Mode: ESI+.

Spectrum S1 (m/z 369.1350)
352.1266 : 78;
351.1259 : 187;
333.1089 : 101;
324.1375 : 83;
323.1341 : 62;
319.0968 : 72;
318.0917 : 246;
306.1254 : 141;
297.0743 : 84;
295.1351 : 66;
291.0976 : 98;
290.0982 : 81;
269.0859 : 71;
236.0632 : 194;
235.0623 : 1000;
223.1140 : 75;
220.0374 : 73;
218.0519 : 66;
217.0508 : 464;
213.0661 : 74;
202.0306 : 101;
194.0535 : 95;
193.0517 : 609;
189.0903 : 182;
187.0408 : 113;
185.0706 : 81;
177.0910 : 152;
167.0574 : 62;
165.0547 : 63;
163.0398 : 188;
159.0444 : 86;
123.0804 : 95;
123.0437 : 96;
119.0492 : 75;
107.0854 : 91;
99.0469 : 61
Likely formula C21H20O6 ([M+H]+, ion C21H21O6+). RT 251 s.
Peak assignments: 107.0854: C8H11+ | 119.0492: C8H7O+ | 123.0804: C8H11O+ | 159.0444: C10H7O2+ | 163.0398: C9H7O3+ | 165.0547: C9H9O3+ | 177.0910: C11H13O2+ | 187.0408: C11H7O3+ | 193.0517: C10H9O4+ | 217.0508: C12H9O4+ | 223.1140: C16H15O+ | 235.0623: C12H11O5+ | 295.1351: C19H19O3+ (C2H2O3 lost) | 306.1254: C20H18O3+• | 318.0917: C20H14O4+• | 351.1259: C21H19O5+ (H2O lost)

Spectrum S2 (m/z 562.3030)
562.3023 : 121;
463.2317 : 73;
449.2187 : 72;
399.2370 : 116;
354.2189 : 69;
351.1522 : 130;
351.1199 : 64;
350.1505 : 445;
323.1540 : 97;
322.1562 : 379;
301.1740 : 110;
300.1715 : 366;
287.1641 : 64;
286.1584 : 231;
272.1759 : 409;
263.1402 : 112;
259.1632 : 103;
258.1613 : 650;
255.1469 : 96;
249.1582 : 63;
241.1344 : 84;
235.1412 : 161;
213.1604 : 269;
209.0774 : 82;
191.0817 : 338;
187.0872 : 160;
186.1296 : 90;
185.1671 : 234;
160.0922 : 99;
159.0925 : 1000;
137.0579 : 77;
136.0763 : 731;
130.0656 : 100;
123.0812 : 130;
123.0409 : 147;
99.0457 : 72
By mass alone: 159.0925 C10H11N2+, 130.0656 C9H8N+, 99.0457 C5H7O2+. No confident formula. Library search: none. RT 263 s.

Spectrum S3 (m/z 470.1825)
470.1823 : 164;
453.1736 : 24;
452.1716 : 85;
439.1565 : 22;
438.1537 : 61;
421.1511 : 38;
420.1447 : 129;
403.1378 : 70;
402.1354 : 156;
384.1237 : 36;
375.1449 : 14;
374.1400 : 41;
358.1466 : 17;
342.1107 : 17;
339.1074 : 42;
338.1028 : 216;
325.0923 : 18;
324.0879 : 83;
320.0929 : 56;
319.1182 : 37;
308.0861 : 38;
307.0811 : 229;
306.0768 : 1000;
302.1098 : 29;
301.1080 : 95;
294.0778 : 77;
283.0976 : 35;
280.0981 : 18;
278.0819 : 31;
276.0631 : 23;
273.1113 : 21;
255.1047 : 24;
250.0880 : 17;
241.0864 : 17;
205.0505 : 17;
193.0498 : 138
Best ion formula, uncertain: C25H28NO8+. RT 276 s.
Peak assignments: 193.0498: C10H9O4+ | 294.0778: C17H12NO4+ | 301.1080: C17H17O5+ | 306.0768: C18H12NO4+ | 320.0929: C19H14NO4+ | 324.0879: C18H14NO5+ | 338.1028: C19H16NO5+ | 374.1400: C23H20NO4+ (C2H8O4 lost) | 402.1354: C24H20NO5+ (CH8O3 lost) | 420.1447: C24H22NO6+ (CH6O2 lost) | 452.1716: C25H26NO7+ (H2O lost) | 470.1823: precursor

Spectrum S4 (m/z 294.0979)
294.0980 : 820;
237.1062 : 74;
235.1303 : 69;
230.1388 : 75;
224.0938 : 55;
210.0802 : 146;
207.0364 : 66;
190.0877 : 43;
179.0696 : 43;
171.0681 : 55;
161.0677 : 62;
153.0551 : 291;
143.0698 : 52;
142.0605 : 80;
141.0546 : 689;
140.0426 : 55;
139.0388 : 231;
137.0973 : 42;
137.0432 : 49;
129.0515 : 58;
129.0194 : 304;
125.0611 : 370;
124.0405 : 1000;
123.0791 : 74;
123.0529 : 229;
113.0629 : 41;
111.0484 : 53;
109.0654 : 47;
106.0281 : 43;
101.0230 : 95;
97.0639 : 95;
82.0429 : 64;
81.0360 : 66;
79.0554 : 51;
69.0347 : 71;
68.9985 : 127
By mass alone: 125.0611 C7H9O2+, 124.0405 C6H6NO2+, 79.0554 C6H7+, 69.0347 C4H5O+. No confident formula. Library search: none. RT 21 s.

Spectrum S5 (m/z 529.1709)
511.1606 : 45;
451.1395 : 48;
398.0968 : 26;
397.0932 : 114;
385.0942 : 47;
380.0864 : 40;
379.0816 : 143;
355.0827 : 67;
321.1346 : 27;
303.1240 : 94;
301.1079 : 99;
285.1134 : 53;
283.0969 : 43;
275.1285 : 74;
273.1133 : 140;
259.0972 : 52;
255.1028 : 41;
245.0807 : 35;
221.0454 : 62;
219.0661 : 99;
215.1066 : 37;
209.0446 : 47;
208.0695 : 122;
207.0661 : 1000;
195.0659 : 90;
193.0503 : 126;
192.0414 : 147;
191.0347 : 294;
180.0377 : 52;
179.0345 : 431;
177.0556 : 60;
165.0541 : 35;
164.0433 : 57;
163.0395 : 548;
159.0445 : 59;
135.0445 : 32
[M+H]+ of C27H28O11; best candidate, uncertain: COc1c(C)c2c(c(O)c1CC=C(C)CCC(=O)OC1c3cc(O)cc(O)c3C(=O)OC1(C)O)C(=O)OC2. RT 234 s.
Peak assignments: 159.0445: C10H7O2+ | 163.0395: C9H7O3+ | 177.0556: C10H9O3+ | 179.0345: C9H7O4+ | 191.0347: C10H7O4+ | 193.0503: C10H9O4+ | 195.0659: C10H11O4+ | 207.0661: C11H11O4+ | 209.0446: C10H9O5+ | 219.0661: C12H11O4+ | 221.0454: C11H9O5+ | 255.1028: C16H15O3+ | 259.0972: C15H15O4+ | 273.1133: C16H17O4+ | 275.1285: C16H19O4+ | 283.0969: C17H15O4+ | 285.1134: C17H17O4+ | 301.1079: C17H17O5+ | 303.1240: C17H19O5+ | 355.0827: C19H15O7+ | 379.0816: C21H15O7+ | 385.0942: C20H17O8+ | 397.0932: C21H17O8+ | 451.1395: C25H23O8+ (C2H6O3 lost) | 511.1606: C27H27O10+ (H2O lost)
Possible structures for C27H28O11 [M+H]+ (probability): COc1c(C)c2c(c(O)c1CC=C(C)CCC(=O)OC1c3cc(O)cc(O)c3C(=O)OC1(C)O)C(=O)OC2 67% | none of these 33%

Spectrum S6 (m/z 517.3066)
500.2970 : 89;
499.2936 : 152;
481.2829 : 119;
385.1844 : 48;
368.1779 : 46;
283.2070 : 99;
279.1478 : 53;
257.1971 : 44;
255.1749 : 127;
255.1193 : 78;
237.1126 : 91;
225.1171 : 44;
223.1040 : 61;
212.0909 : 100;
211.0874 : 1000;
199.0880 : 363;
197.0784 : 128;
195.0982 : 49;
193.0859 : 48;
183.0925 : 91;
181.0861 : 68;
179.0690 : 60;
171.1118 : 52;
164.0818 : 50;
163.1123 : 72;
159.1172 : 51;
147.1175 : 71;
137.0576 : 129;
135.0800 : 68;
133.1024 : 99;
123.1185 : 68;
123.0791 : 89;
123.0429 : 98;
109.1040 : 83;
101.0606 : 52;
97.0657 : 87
Best ion formula, uncertain: C32H41N2O4+. RT 272 s.
Peak assignments: 97.0657: C6H9O+ | 101.0606: C5H9O2+ | 123.1185: C9H15+ | 133.1024: C10H13+ | 137.0576: C3H9N2O4+ | 147.1175: C11H15+ | 159.1172: C12H15+ | 163.1123: C11H15O+ | 181.0861: C10H13O3+ | 183.0925: C12H11N2+ | 193.0859: C11H13O3+ | 199.0880: C12H11N2O+ | 211.0874: C13H11N2O+ | 237.1126: C13H17O4+ | 255.1193: C20H15+ | 255.1749: C18H23O+ | 283.2070: C20H27O+

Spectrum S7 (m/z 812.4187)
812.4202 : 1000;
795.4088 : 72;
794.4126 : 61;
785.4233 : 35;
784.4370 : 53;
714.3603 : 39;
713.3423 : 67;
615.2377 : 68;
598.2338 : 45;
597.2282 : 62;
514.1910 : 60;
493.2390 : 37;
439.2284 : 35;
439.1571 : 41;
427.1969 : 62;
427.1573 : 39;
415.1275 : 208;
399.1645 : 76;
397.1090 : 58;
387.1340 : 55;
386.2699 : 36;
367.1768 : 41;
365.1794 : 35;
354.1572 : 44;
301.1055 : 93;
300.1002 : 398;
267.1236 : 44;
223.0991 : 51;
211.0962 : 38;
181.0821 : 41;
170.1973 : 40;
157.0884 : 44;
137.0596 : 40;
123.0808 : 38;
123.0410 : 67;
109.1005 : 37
Mass differences fit H2O to 794.4126. No confident formula. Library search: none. RT 263 s.

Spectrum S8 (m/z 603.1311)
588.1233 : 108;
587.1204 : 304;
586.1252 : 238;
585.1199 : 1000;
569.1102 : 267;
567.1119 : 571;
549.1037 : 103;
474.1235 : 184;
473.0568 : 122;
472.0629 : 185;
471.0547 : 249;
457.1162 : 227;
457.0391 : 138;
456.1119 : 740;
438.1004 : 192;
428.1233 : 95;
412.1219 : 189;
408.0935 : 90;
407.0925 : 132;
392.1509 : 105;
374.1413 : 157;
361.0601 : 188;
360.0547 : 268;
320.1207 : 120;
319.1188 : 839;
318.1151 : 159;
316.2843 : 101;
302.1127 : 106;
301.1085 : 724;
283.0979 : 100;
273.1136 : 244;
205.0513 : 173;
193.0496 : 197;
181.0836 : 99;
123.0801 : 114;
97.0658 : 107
Mass differences fit H2O to 585.1199, 2 H2O to 567.1119, 3 H2O to 549.1037. By mass alone: 97.0658 C6H9O+. No confident formula. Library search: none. RT 257 s.

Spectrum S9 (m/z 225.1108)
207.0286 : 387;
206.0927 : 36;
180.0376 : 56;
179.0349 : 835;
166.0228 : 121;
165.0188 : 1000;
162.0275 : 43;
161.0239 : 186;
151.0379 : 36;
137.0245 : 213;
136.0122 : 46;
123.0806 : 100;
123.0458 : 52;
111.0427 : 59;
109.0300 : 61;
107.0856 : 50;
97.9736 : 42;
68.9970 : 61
By mass alone: 107.0856 C8H11+. No confident formula. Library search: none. RT 126 s.

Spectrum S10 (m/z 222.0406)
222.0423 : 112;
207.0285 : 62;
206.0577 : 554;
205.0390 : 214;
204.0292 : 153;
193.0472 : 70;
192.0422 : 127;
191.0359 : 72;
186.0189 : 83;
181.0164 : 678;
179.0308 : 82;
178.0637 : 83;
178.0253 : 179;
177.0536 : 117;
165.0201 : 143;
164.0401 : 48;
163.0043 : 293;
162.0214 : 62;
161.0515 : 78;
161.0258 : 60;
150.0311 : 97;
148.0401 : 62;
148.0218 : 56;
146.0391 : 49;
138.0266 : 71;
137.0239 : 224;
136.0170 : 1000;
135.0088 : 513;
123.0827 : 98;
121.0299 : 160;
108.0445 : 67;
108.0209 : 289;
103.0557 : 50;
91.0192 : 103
Best ion formula, uncertain: C10H8NO5+. RT 70 s.
Peak assignments: 103.0557: C8H7+ | 108.0209: C6H4O2+• | 108.0445: C6H6NO+ | 121.0299: C7H5O2+ | 136.0170: C7H4O3+• | 137.0239: C7H5O3+ (C3H3NO2 lost) | 148.0401: C8H6NO2+ (C2H2O3 lost) | 165.0201: C8H5O4+ (C2H3NO lost) | 204.0292: C10H6NO4+ (H2O lost) | 205.0390: C10H7NO4+• | 222.0423: precursor

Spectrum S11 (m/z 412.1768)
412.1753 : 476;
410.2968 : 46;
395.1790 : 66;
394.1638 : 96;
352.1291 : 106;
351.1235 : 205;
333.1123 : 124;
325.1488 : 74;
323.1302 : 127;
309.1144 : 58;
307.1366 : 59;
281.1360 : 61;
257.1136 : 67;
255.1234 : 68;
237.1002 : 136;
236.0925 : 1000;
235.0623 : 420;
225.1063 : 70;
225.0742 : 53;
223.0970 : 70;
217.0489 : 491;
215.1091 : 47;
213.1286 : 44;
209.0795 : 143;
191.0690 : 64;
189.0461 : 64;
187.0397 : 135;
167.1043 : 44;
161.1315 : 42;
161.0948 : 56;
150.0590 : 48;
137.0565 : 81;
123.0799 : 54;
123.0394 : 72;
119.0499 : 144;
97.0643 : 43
Best ion formula, uncertain: C23H26NO6+. RT 216 s.
Peak assignments: 97.0643: C6H9O+ | 119.0499: C8H7O+ | 187.0397: C11H7O3+ | 213.1286: C15H17O+ | 215.1091: C14H15O2+ | 223.0970: C12H15O4+ | 235.0623: C12H11O5+ | 236.0925: C12H14NO4+ | 237.1002: C12H15NO4+• | 255.1234: C13H19O5+ | 281.1360: C22H17+ | 307.1366: C20H19O3+ | 309.1144: C19H17O4+ | 323.1302: C20H19O4+ (C3H7NO2 lost) | 333.1123: C21H17O4+ (C2H9NO2 lost) | 351.1235: C21H19O5+ (C2H7NO lost) | 412.1753: precursor

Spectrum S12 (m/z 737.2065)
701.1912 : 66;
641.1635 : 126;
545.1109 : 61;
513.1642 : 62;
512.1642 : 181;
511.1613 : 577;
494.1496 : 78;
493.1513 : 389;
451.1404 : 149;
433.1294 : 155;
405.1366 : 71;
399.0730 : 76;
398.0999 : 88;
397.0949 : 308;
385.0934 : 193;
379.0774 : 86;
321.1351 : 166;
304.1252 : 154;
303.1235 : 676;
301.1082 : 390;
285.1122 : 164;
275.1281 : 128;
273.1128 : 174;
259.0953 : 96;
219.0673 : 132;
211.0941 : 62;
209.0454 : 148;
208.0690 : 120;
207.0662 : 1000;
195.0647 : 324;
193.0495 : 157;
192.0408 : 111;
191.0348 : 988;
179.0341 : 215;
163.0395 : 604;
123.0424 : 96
Candidate ion formulas, none certain: C44H33O11+ (score 0.20, explains 95%); C35H38NaO16+ (score 0.13, explains 100%); C37H37O16+ (score 0.09, explains 95%). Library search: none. RT 253 s.

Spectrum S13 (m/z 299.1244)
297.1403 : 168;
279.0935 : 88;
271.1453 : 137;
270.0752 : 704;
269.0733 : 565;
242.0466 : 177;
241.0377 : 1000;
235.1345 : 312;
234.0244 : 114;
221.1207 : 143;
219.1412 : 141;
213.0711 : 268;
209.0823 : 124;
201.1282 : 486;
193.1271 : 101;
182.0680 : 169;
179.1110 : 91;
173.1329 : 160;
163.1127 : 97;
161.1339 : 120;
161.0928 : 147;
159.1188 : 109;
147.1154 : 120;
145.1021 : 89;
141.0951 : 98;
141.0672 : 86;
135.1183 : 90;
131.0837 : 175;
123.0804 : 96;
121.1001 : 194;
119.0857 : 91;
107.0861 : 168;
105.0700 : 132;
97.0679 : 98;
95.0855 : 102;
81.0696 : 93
By mass alone: 161.0928 C6H13N2O3+, 159.1188 C12H15+, 145.1021 C11H13+, 119.0857 C9H11+, 107.0861 C8H11+, 105.0700 C8H9+, 95.0855 C7H11+. No confident formula. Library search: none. RT 187 s.

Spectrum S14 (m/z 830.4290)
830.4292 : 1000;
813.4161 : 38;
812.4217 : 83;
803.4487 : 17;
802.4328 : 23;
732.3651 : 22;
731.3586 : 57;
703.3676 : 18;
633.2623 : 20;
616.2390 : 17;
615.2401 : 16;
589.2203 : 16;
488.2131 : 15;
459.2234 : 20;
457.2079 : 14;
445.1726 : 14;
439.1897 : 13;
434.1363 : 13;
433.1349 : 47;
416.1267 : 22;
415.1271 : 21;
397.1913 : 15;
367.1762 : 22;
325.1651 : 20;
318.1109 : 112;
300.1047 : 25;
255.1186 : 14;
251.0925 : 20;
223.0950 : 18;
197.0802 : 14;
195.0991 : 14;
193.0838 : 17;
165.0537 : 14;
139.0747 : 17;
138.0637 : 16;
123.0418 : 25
Mass differences fit H2O to 812.4217, CO to 802.4328. No confident formula. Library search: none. RT 247 s.

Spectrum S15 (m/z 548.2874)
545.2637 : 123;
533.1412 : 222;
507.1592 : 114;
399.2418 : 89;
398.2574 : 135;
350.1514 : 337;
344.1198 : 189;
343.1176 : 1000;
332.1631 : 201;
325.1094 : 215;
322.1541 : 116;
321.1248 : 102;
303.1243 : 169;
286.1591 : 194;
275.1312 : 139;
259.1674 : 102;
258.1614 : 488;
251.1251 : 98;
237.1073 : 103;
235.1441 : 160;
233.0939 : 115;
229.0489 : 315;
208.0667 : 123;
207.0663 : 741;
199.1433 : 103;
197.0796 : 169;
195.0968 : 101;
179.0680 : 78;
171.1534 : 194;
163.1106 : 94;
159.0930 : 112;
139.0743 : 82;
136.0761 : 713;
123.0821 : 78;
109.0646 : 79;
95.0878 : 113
By mass alone: 123.0821 C8H11O+. No confident formula. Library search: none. RT 265 s.

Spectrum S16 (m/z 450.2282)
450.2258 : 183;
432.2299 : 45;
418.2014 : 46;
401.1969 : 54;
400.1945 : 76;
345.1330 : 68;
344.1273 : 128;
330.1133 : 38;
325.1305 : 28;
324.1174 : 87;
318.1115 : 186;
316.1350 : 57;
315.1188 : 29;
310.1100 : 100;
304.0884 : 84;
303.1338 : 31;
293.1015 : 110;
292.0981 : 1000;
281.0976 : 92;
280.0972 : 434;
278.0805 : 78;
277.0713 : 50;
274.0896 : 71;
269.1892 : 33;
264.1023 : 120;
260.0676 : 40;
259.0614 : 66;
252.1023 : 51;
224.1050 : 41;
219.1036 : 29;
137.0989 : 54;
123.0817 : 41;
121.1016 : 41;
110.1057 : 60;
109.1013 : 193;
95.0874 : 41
The ion is C27H32NO5+. Likely class: Quinolines and derivatives. RT 268 s.
Peak assignments: 109.1013: C8H13+ | 121.1016: C9H13+ | 123.0817: C8H11O+ | 252.1023: C16H14NO2+ | 259.0614: C14H11O5+ | 264.1023: C17H14NO2+ | 274.0896: C18H12NO2+ | 280.0972: C17H14NO3+ | 292.0981: C18H14NO3+ | 310.1100: C18H16NO4+ | 316.1350: C21H18NO2+ | 400.1945: C26H26NO3+ (CH6O2 lost) | 418.2014: C26H28NO4+ (CH4O lost) | 450.2258: precursor
Possible structures (probability): COc1ccc(C2(O)c3c(ccc(C=CC(C)(O)CCC=C(C)C)c3O)NC(=O)C2OC)cc1 as [M+H-H2O]+ 22% | Penigequinolone A, COc1ccc(C2(O)c3c(ccc(C=CC4(C)CCC(C)(C)CO4)c3O)NC(=O)C2OC)cc1 as [M+H-H2O]+ 6% | Pesimquinolone D, C=C(C)C1CCC(C)=CC1c1ccc2c(c1O)C(O)(c1ccc(OC)cc1)C(OC)C(=O)N2 as [M+H]+ 5% | Yaequinolone J1, COc1ccc(C2(O)c3c(ccc4c3OC(C)(CCC=C(C)C)C=C4)NC(=O)C2OC)cc1 as [M+H]+ 5% | none of these 62%

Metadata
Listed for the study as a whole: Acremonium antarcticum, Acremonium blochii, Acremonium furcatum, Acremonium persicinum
MS platform: impact HD
Preparation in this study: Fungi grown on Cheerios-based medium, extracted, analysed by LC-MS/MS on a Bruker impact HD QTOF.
Method: LC-MS/MS, Bruker impact HD
Medium: Cheerios-based medium
Data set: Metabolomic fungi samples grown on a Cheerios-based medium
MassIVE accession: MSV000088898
